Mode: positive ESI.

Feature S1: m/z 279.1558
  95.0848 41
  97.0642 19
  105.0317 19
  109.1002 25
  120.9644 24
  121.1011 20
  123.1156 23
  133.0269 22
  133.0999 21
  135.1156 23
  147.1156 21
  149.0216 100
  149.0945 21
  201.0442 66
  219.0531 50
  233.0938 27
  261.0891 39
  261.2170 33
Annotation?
Fragments with one fitting formula: 121.1011 C9H13+, 95.0848 C7H11+. Formula: undetermined. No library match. Retention 5.6 min.

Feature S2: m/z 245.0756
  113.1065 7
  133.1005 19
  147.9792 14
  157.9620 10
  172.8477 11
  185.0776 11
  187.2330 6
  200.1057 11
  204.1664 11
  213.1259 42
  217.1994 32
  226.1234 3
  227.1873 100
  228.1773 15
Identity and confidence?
Formula: undetermined. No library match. Retention 5.8 min.

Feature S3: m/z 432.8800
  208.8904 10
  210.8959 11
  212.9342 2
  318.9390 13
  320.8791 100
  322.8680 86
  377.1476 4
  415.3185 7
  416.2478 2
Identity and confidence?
Reads as inorganic or metal-containing ion. This scan alone may not settle the call. (p = 0.75). Retention 7.5 min.

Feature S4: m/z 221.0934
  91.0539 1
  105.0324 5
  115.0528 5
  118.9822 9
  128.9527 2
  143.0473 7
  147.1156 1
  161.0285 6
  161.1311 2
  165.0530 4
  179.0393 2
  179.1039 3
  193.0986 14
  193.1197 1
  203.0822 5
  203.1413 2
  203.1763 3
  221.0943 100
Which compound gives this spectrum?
Precursor loses H2O to 203.0822, CO to 193.0986, C6H6 to 143.0473. Fragments with one fitting formula: 91.0539 C7H7+. Formula: undetermined. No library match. Retention 8.4 min.

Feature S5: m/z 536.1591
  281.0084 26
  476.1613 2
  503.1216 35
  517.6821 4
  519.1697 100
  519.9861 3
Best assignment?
Reads as siloxane background ion. This scan alone may not settle the call. (p = 0.93). Retention 8.8 min.

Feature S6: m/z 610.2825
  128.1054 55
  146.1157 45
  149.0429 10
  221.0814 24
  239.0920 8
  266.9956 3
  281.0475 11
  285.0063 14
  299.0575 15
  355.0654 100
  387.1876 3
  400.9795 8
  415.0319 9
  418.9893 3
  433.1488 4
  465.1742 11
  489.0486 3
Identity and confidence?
Reads as siloxane background ion. (p = 0.95). Retention 9.9 min.

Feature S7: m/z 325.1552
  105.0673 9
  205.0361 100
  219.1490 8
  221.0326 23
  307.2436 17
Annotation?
Tentative composition C19H21N2O3+. This scan alone may not settle the call. Some main peaks are unassigned, so the spectrum may be mixed. Retention 10.1 min.

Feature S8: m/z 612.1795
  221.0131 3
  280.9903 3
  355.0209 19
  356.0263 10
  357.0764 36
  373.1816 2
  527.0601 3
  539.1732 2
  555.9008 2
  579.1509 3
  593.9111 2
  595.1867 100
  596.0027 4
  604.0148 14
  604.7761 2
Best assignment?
Reads as siloxane background ion. This scan alone may not settle the call. (p = 0.81). Retention 11.2 min.

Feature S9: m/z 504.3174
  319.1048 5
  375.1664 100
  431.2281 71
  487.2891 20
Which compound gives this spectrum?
Precursor loses NH3 to 487.2891. Tentative formulas, best first: C25H46NO9+ (77% of fragment height); C26H50NO4S2+ (85% of fragment height). Top candidate: [M+NH4]+ of C25H42O9. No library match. Retention 13.1 min.

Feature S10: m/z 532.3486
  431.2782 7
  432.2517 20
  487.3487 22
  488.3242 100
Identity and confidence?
Tentative formulas, best first: C27H50NO9+ (95% of fragment height). Under C27H50NO9+: fragment formulas: 488.3242 C25H46NO8+, 431.2782 C26H39O5+. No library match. Retention 13.3 min.

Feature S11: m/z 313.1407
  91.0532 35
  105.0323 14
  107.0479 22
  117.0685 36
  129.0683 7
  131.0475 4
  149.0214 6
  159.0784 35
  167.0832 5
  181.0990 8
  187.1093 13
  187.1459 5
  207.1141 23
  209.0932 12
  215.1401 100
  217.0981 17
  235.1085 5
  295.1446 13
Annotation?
Main product ions: 235.1085 C15H16NaO+, 215.1401 C13H20NaO+, 209.0932 C13H14NaO+, 187.1093 C11H16NaO+, 159.0784 C9H12NaO+, 149.0214 C6H6NaO3+. Tentative composition C17H22NaO4+. (p = 0.80). Retention 13.4 min.
Chance of each structure for C17H22O4 [M+Na]+: Oudemansin A, COC=C(C(=O)OC)C(C)C(C=Cc1ccccc1)OC, p=0.14; CC(=O)OC1C2CC(C)(C)CC2=C(C=O)C2(C=O)CC12C, p=0.07; something else, p=0.79

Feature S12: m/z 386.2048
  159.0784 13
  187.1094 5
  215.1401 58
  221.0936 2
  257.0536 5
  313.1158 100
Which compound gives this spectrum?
Tentative formulas, best first: C19H29N3NaO4+ (100% of fragment height). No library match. Retention 13.4 min.

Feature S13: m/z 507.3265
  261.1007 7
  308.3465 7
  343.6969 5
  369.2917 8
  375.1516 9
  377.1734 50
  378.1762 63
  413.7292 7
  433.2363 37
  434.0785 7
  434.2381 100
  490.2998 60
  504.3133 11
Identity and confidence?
Precursor loses NH3 to 490.2998. Tentative formulas, best first: C24H47N2O9+ (47% of fragment height). Top candidate: [M+NH4]+ of C24H43NO9. Under C24H47N2O9+: fragment formulas: 490.2998 C24H44NO9+, 434.2381 C20H36NO9+, 378.1762 C16H28NO9+. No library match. Retention 14.6 min.

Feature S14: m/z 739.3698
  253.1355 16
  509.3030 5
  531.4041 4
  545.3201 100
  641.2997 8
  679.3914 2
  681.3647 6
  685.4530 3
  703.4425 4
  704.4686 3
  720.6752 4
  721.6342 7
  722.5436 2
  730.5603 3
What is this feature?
Fragment formulas: 681.3647 C40H49N4O6+, 545.3201 C30H45N2O7+. Tentative composition C42H51N4O8+. (p = 0.57). Retention 14.7 min.

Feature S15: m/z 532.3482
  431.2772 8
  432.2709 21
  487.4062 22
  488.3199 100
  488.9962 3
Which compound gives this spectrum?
Tentative formulas, best first: C27H50NO9+ (70% of fragment height). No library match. Retention 14.8 min.

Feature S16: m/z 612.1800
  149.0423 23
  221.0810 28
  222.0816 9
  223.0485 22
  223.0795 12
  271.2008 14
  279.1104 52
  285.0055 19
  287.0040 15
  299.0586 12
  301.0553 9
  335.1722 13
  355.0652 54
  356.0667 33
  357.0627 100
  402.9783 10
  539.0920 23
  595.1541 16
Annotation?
Precursor loses NH3 to 595.1541. Tentative formulas, best first: C29H30N3O12+ (97% of fragment height). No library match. Retention 14.8 min.

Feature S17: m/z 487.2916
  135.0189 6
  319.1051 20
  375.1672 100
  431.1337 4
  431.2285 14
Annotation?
Precursor loses C4H8 to 431.2285. Tentative formulas, best first: C26H39N4O5+ (83% of fragment height). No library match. Retention 16.5 min.

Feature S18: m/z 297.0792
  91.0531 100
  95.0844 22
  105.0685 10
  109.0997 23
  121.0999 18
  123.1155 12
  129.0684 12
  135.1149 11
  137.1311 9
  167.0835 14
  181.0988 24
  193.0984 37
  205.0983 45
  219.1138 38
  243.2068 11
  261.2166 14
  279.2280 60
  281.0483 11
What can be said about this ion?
Formula: undetermined. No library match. Retention 17.1 min.

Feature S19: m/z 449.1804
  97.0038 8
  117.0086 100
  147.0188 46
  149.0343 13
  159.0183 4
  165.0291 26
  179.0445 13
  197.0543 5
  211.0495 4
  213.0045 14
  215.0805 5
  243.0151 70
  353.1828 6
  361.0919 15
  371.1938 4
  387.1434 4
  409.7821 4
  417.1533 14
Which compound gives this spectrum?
Precursor loses CH4O to 417.1533. Tentative formulas, best first: C20H31N2NaO6P+ (97% of fragment height). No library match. Retention 17.3 min.

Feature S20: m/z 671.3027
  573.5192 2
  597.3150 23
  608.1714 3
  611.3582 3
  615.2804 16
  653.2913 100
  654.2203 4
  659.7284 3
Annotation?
Precursor loses H2O to 653.2913. Formula: undetermined. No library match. Retention 17.9 min.

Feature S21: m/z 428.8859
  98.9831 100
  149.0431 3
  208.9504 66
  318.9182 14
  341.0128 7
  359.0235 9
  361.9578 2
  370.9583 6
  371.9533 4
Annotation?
Reads as inorganic or metal-containing ion. (p = 0.80). Retention 18.7 min.

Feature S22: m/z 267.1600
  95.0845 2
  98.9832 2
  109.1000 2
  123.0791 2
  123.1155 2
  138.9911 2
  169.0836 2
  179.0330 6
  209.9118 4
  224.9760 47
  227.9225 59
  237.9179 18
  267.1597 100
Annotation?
Tentative composition C15H23O4+. This spectrum alone may not be enough to confirm it. Retention 20.1 min.

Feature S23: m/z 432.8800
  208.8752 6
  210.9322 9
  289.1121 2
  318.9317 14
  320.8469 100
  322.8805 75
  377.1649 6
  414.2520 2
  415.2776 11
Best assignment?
Reads as inorganic or metal-containing ion. This scan alone may not settle the call. (p = 0.75). Retention 22.8 min.

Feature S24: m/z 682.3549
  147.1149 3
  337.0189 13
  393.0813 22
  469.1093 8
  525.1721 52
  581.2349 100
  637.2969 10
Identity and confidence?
Tentative formulas, best first: C29H58NNaO13P+ (100% of fragment height). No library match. Retention 23.2 min.

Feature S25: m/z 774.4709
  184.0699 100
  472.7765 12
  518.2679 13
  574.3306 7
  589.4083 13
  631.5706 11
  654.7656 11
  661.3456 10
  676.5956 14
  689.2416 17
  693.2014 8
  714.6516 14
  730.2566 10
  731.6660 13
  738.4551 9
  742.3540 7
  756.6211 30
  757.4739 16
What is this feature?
Peaks explained: 574.3306 C32H49NO6P+, 518.2679 C28H41NO6P+. Tentative composition C43H69NO9P+. Retention 25.4 min.

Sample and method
Organism or sample type: Homo sapiens
Acquired on: LTQ Orbitrap Velos
Study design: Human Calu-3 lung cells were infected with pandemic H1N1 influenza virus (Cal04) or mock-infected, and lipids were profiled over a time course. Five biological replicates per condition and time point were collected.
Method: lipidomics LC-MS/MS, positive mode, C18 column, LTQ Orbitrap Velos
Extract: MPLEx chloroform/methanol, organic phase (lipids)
Strain: Calu-3
Time: 0 h
Treatment: pandemic H1N1 influenza virus (Cal04)
Material: cultured lung cells, lipid extract
Title: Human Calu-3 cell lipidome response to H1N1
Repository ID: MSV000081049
